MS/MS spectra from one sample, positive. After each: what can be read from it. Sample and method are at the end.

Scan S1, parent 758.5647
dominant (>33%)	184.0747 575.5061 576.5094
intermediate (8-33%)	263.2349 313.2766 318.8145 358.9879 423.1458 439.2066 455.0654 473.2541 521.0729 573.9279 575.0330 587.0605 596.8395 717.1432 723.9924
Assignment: Probably PC 34:2, C42H80NO8P, as [M+H]+. This scan alone may not settle the call. RT 6.5 min.
Peaks: 184.0747: C12H10NO+ | 313.2766: C22H35N+• | 473.2541: C23H40NO7P+• | 575.5061: C40H65NO+• | 576.5094: C33H71NO4P+

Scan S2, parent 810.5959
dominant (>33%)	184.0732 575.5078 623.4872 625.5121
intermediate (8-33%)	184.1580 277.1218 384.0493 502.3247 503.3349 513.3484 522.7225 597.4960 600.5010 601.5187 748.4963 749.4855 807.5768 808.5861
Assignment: Tentative composition C44H86NNaO8P+. Another ion of the same compound would help confirm this. RT 8.8 min.

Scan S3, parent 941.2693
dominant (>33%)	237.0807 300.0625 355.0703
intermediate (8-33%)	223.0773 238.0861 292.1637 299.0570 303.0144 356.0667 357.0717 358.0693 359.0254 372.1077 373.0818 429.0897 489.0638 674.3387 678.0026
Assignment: Reads as siloxane background ion. This scan alone may not settle the call. RT 10.7 min.

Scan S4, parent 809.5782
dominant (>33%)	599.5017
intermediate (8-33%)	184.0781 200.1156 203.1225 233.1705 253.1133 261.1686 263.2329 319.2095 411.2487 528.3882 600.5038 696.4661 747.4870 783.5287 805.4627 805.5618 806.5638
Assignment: Tentative composition C45H82N2O8P+. RT 10.1 min.
Peaks: 261.1686: C13H25O5+ | 263.2329: C13H31N2O3+

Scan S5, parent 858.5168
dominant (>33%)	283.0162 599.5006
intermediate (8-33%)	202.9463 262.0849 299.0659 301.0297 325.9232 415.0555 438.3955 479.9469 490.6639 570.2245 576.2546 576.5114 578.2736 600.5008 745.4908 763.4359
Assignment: Tentatively the lipid PI 34:2 (C43H79O13P, [M+Na]+). What was isolated is the M+1 isotope of that ion. RT 7.9 min.

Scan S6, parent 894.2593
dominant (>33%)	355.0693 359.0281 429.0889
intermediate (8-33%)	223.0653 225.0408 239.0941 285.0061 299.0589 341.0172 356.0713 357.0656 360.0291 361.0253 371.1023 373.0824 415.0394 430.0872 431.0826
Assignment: Reads as siloxane background ion. RT 10.5 min.

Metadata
Mass spectrometer: maXis
Run type: blank
Method: C18 reversed phase, ESI, maXis Q-TOF
Study: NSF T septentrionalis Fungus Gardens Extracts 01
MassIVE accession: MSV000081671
